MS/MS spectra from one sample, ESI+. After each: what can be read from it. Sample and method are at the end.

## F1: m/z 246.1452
230.1019:62 212.0918:41 184.0967:83[C9H14NO3+ (loss of CH6N2O)] 171.1127:205[C8H15N2O2+ (loss of C2H5NO2)] 144.1213:49 143.1178:734[C7H15N2O+] 130.0497:54[C5H8NO3+] 129.1022:84[C6H13N2O+] 118.0863:260[C5H12NO2+] 87.1001:58 86.0968:999[C5H12N+] 85.0288:54[C4H5O2+] 84.0812:176[C5H10N+] 84.0448:334[C4H6NO+] 72.0813:513[C4H10N+] 70.0657:144[C4H8N+] 56.0502:47[C3H6N+] 55.0549:41[C4H7+]
Annotation: C10H20N3O4+; most likely C10H19N3O4 as [M+H]+. No structure assigned. Class: Carboxylic acids and derivatives. This scan alone may not settle the call. Estimated probability 0.93. RT = 0.7 min

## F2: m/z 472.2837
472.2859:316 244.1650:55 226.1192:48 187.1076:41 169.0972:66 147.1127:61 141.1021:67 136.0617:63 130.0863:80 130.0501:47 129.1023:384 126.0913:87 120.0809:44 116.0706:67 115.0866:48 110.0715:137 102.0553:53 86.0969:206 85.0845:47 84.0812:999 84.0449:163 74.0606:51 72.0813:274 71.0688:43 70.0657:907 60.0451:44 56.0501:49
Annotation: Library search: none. Ranked ion formulas (unconfirmed): C23H42N3O5S+, score 0.30. By mass alone: 147.1127 C6H15N2O2+, 116.0706 C5H10NO2+, 102.0553 C4H8NO2+, 86.0969 C5H12N+, 84.0812 C5H10N+, 84.0449 C4H6NO+, 74.0606 C3H8NO+, 72.0813 C4H10N+, 70.0657 C4H8N+. RT = 0.7 min

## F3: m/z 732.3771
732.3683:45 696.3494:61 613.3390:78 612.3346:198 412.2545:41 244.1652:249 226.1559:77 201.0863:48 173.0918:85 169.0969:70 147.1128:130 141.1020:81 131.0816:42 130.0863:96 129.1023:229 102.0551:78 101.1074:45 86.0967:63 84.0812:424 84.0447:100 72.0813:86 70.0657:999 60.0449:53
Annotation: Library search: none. No confident formula. By mass alone: 173.0918 C7H13N2O3+, 147.1128 C6H15N2O2+, 102.0551 C4H8NO2+, 86.0967 C5H12N+, 84.0812 C5H10N+, 84.0447 C4H6NO+, 72.0813 C4H10N+, 70.0657 C4H8N+, 60.0449 C2H6NO+. RT = 0.8 min

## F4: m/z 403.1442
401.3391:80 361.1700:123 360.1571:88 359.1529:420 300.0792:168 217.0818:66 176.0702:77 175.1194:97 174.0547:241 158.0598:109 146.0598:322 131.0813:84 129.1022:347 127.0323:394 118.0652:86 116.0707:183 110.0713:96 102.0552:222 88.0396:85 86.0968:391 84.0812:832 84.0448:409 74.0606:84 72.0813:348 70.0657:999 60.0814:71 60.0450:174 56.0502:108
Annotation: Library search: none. Ranked ion formulas (unconfirmed): C19H23N4O4S+, score 0.38. By mass alone: 131.0813 C5H11N2O2+, 118.0652 C8H8N+, 116.0707 C5H10NO2+, 110.0713 C5H8N3+, 102.0552 C4H8NO2+, 88.0396 C3H6NO2+, 86.0968 C5H12N+, 84.0812 C5H10N+, 84.0448 C4H6NO+, 74.0606 C3H8NO+, 72.0813 C4H10N+, 70.0657 C4H8N+, 60.0814 C3H10N+, 60.0450 C2H6NO+, 56.0502 C3H6N+. RT = 0.9 min

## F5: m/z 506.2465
504.2645:133 401.2021:81[C17H29N4O7+] 302.1343:187[C12H20N3O6+] 203.0667:113[C7H11N2O5+] 157.0608:79[C6H9N2O3+] 143.1176:43[C7H15N2O+] 136.0755:118[C8H10NO+] 129.1023:335[C6H13N2O+] 127.0503:88[C5H7N2O2+] 120.0808:104[C8H10N+] 116.0709:87[C5H10NO2+] 115.0502:89[C4H7N2O2+] 110.0715:162[C5H8N3+] 102.0553:255[C4H8NO2+] 101.0713:103[C4H9N2O+] 88.0396:121[C3H6NO2+] 87.0556:119[C3H7N2O+] 86.0968:266[C5H12N+] 85.0845:74 84.0812:999[C5H10N+] 84.0448:456[C4H6NO+] 74.0606:77[C3H8NO+] 72.0813:975[C4H10N+] 70.0657:766[C4H8N+] 70.0290:65[C3H4NO+] 60.0450:146[C2H6NO+] 56.0502:118[C3H6N+] 55.0550:71[C4H7+]
Annotation: Tentative composition C20H36N5O10+. This scan alone may not settle the call. Estimated probability 0.65. RT = 1.0 min

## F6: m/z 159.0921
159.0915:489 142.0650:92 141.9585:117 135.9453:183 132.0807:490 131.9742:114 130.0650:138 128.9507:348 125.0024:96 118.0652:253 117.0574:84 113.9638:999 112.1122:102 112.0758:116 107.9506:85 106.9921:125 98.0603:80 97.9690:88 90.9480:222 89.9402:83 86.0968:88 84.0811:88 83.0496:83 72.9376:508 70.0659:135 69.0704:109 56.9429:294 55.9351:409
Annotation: Tentative composition C10H11N2+. The call may need more than this one scan. Much of the strong signal is not assigned to this ion. RT = 1.1 min

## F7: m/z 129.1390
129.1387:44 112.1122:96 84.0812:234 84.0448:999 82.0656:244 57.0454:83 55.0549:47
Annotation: C7H17N2+; most likely C7H16N2 as [M+H]+. No structure assigned. Much of the strong signal is not assigned to this ion. RT = 1.2 min

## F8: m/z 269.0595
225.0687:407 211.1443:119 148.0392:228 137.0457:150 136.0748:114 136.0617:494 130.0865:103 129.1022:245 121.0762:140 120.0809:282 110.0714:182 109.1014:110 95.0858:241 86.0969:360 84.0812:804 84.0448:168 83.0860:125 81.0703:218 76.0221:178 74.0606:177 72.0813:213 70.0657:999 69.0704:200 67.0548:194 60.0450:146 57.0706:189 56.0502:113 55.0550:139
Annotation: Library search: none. No confident formula. By mass alone: 121.0762 C7H9N2+, 120.0809 C8H10N+, 109.1014 C8H13+, 95.0858 C7H11+, 84.0812 C5H10N+, 84.0448 C4H6NO+, 83.0860 C6H11+, 81.0703 C6H9+, 74.0606 C3H8NO+, 72.0813 C4H10N+, 70.0657 C4H8N+, 69.0704 C5H9+, 67.0548 C5H7+, 60.0450 C2H6NO+, 57.0706 C4H9+, 56.0502 C3H6N+, 55.0550 C4H7+. RT = 1.2 min

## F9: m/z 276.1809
276.1803:508[C13H26NO5+ (precursor)] 217.1068:52[C10H17O5+ (loss of C3H9N)] 175.1192:42 136.0758:58[C8H10NO+] 132.1020:60[C6H14NO2+] 129.1023:197 120.0809:353[C8H10N+] 116.0709:45[C5H10NO2+] 115.0753:49[C6H11O2+] 113.0000:153 110.0715:141 103.0394:59[C4H7O3+] 97.0652:45[C6H9O+] 91.0546:65[C7H7+] 86.0968:268[C5H12N+] 86.0323:44 85.0289:999[C4H5O2+] 84.0812:500[C5H10N+] 84.0449:225[C4H6NO+] 83.0608:71 72.0814:158[C4H10N+] 70.0657:412[C4H8N+] 69.0704:104[C5H9+] 67.0549:45[C5H7+] 60.0815:96[C3H10N+] 60.0450:120[C2H6NO+] 56.0502:58[C3H6N+] 55.0550:61[C4H7+]
Annotation: A weak lead: CAR 6:0;O, C13H25NO5, [M+H]+. Estimated probability 0.61. RT = 1.3 min

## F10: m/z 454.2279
454.2272:348[C18H33N5NaO7+ (precursor)] 353.1770:76 325.0995:188[C10H16N5NaO6+•] 156.0768:64[C6H10N3O2+] 155.0815:56[C7H11N2O2+] 147.0589:83 136.0758:134[C8H10NO+] 129.1023:288[C6H13N2O+] 127.0867:81[C6H11N2O+] 120.0809:144[C8H10N+] 116.0708:57[C5H10NO2+] 110.0715:334[C5H8N3+] 102.0555:77[C4H8NO2+] 88.0397:58[C3H6NO2+] 86.0969:243[C5H12N+] 84.0812:568[C5H10N+] 84.0449:291[C4H6NO+] 83.0609:58[C4H7N2+] 74.0606:71[C3H8NO+] 72.0813:206[C4H10N+] 70.0657:999[C4H8N+] 60.0450:118[C2H6NO+] 56.0501:81[C3H6N+]
Annotation: Tentative composition C18H33N5NaO7+. Estimated probability 0.63. RT = 1.3 min.
Chance of each structure for C18H33N5O7 [M+Na]+: 9% CC(C)CC(NC(=O)C(N)CCC(N)=O)C(=O)NC(C)C(=O)NC(C(=O)O)C(C)O (in silico); 4% CCC(C)C(NC(=O)C(N)CCC(N)=O)C(=O)NC(C)C(=O)NC(C(=O)O)C(C)O (in silico); 87% something else

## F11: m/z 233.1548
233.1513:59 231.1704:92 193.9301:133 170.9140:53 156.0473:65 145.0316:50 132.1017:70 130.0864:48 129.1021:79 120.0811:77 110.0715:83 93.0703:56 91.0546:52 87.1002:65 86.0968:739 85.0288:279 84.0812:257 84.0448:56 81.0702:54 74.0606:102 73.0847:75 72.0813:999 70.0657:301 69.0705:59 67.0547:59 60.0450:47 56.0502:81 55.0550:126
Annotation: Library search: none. No confident formula. By mass alone: 93.0703 C7H9+, 91.0546 C7H7+, 86.0968 C5H12N+, 85.0288 C4H5O2+, 84.0812 C5H10N+, 81.0702 C6H9+, 72.0813 C4H10N+, 70.0657 C4H8N+, 69.0705 C5H9+, 67.0547 C5H7+, 56.0502 C3H6N+, 55.0550 C4H7+. RT = 1.5 min

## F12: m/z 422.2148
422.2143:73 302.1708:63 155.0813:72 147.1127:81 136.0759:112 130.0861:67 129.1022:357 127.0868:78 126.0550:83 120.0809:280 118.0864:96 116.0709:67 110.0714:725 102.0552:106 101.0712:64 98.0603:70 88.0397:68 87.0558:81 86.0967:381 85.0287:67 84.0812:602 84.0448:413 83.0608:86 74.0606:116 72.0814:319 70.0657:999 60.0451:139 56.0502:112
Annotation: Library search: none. No confident formula. By mass alone: 147.1127 C6H15N2O2+, 120.0809 C8H10N+, 118.0864 C5H12NO2+, 116.0709 C5H10NO2+, 110.0714 C5H8N3+, 102.0552 C4H8NO2+, 101.0712 C4H9N2O+, 98.0603 C5H8NO+, 88.0397 C3H6NO2+, 87.0558 C3H7N2O+, 86.0967 C5H12N+, 85.0287 C4H5O2+, 84.0812 C5H10N+, 84.0448 C4H6NO+, 83.0608 C4H7N2+, 74.0606 C3H8NO+, 72.0814 C4H10N+, 70.0657 C4H8N+, 60.0451 C2H6NO+, 56.0502 C3H6N+. RT = 1.5 min

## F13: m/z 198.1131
198.1124:427[C10H16NO3+ (precursor)] 195.0444:482 177.0334:358 170.1172:414[C9H16NO2+ (loss of CO)] 152.1069:481[C9H14NO+ (loss of CH2O2)] 142.0498:415[C6H8NO3+ (loss of C4H8)] 128.9505:373 120.0810:612[C8H10N+ (loss of C2H6O3)] 114.0551:686[C5H8NO2+ (loss of C5H8O)] 96.0448:314[C5H6NO+] 95.0859:539[C7H11+] 93.0703:377[C7H9+] 91.0547:305[C7H7+] 86.0969:614[C5H12N+] 86.0605:819[C4H8NO+] 85.0289:431[C4H5O2+] 84.0813:770[C5H10N+] 84.0448:514[C4H6NO+] 81.0704:671[C6H9+] 79.0547:287[C6H7+] 74.0968:300[C4H12N+] 72.0814:494[C4H10N+] 71.0497:323[C4H7O+] 70.0657:999[C4H8N+] 69.0704:744[C5H9+] 67.0548:485[C5H7+] 56.9655:344 55.0549:519[C4H7+]
Annotation: Tentative composition C10H16NO3+. Estimated probability 0.80. RT = 1.5 min

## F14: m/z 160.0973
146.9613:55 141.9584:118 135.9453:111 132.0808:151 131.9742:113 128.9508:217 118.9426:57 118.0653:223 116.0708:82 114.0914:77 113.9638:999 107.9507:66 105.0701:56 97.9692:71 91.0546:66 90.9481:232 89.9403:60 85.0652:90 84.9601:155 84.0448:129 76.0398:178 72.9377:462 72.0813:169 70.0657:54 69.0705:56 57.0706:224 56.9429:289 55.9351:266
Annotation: C7H14NO3+; most likely C7H13NO3 as [M+H]+. No structure assigned. Much of the strong signal is not assigned to this ion. RT = 1.5 min

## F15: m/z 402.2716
402.2709:143[C18H36N5O5+ (precursor)] 257.1517:56 256.1656:80[C12H22N3O3+] 240.1337:49[C11H18N3O3+] 197.1286:51[C10H17N2O2+] 187.1080:62[C8H15N2O3+] 175.1194:95[C6H15N4O2+] 159.1132:50[C7H15N2O2+] 155.0818:41[C7H11N2O2+] 129.1023:365[C6H13N2O+] 127.0863:57[C6H11N2O+] 116.0708:155[C5H10NO2+] 115.0869:64[C5H11N2O+] 110.0714:110[C5H8N3+] 102.0552:113[C4H8NO2+] 101.0711:83[C4H9N2O+] 88.0396:78[C3H6NO2+] 86.0968:414[C5H12N+] 85.0847:50 84.0812:839[C5H10N+] 84.0448:319[C4H6NO+] 83.0608:83[C4H7N2+] 81.0705:40[C6H9+] 74.0607:72[C3H8NO+] 72.0813:302[C4H10N+] 70.0657:999[C4H8N+] 60.0451:100[C2H6NO+] 56.0502:104[C3H6N+]
Annotation: C18H36N5O5+; most likely C18H35N5O5 as [M+H]+. No structure assigned. This scan alone may not settle the call. Estimated probability 0.88. RT = 1.6 min

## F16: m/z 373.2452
373.2461:336[C17H33N4O5+ (precursor)] 371.3579:90 246.1437:53 244.0924:60[C9H14N3O5+] 189.1232:56[C8H17N2O3+] 147.1126:218[C6H15N2O2+] 143.1175:78[C7H15N2O+] 132.1019:120[C6H14NO2+] 130.0865:156[C6H12NO2+] 129.1023:366[C6H13N2O+] 129.0658:74[C5H9N2O2+] 127.0861:59[C6H11N2O+] 120.0804:54[C8H10N+] 116.0710:91[C5H10NO2+] 110.0715:94[C5H8N3+] 102.0553:122[C4H8NO2+] 101.0712:124[C4H9N2O+] 88.0395:74[C3H6NO2+] 87.0558:74[C3H7N2O+] 86.0969:999[C5H12N+] 84.0813:784[C5H10N+] 84.0449:318[C4H6NO+] 74.0606:79[C3H8NO+] 72.0813:275[C4H10N+] 70.0657:818[C4H8N+] 69.0705:55[C5H9+] 60.0451:124[C2H6NO+] 56.0502:77[C3H6N+]
Annotation: C17H33N4O5+; most likely C17H32N4O5 as [M+H]+. No structure assigned. Class: Polypeptides. Estimated probability 0.89. RT = 1.6 min

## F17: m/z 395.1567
230.0775:93[C8H12N3O5+] 202.0825:54[C7H12N3O4+] 184.0727:60[C7H10N3O3+] 169.0603:59[C7H9N2O3+] 166.0860:97[C9H12NO2+] 157.0604:50[C6H9N2O3+] 147.1127:57[C6H15N2O2+] 136.0756:159[C8H10NO+] 130.0499:69[C5H8NO3+] 129.1023:299[C6H13N2O+] 120.0810:414[C8H10N+] 116.0706:120[C5H10NO2+] 110.0715:216[C5H8N3+] 102.0553:108[C4H8NO2+] 91.0546:62[C7H7+] 88.0397:140[C3H6NO2+] 87.0556:83[C3H7N2O+] 86.0968:360[C5H12N+] 84.0813:690[C5H10N+] 84.0449:354[C4H6NO+] 83.0607:51[C4H7N2+] 74.0605:91[C3H8NO+] 72.0814:330[C4H10N+] 71.0691:56 70.0657:999[C4H8N+] 70.0293:82[C3H4NO+] 60.0451:166[C2H6NO+] 56.0502:122[C3H6N+]
Annotation: Tentatively Asn-Asp-Phe, NC(=O)CC(N)C(=O)NC(CC(=O)O)C(=O)NC(Cc1ccccc1)C(=O)O or a related isomer (C17H22N4O7, [M+H]+). This scan alone may not settle the call. Estimated probability 0.65. RT = 1.7 min.
Chance of each structure for C17H22N4O7 [M+H]+: 65% Asn-Asp-Phe, NC(=O)CC(N)C(=O)NC(CC(=O)O)C(=O)NC(Cc1ccccc1)C(=O)O; 35% something else

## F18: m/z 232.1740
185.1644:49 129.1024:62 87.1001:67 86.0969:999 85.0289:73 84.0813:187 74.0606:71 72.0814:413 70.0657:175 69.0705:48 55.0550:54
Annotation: C11H23N2O3+; most likely C11H22N2O3 as [M+H]+. No structure assigned. What was isolated is the M+1 isotope of that ion. Estimated probability 0.91. RT = 1.7 min

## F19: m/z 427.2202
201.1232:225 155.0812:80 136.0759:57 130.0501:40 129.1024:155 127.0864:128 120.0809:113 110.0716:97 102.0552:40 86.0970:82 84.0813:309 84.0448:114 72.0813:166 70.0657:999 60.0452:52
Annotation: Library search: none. No confident formula. By mass alone: 120.0809 C8H10N+, 86.0970 C5H12N+, 84.0813 C5H10N+, 84.0448 C4H6NO+, 72.0813 C4H10N+, 70.0657 C4H8N+, 60.0452 C2H6NO+. RT = 1.7 min

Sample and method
Organism or sample type: Mus musculus
Instrument: Q Exactive Plus
Study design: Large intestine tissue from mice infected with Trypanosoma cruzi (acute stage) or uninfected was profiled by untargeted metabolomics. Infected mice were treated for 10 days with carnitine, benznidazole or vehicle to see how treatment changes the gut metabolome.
Intestine segment position: A
Time: 10 days of treatment
Material: large intestine tissue
Treatment: none (uninfected)
Health: uninfected
Study: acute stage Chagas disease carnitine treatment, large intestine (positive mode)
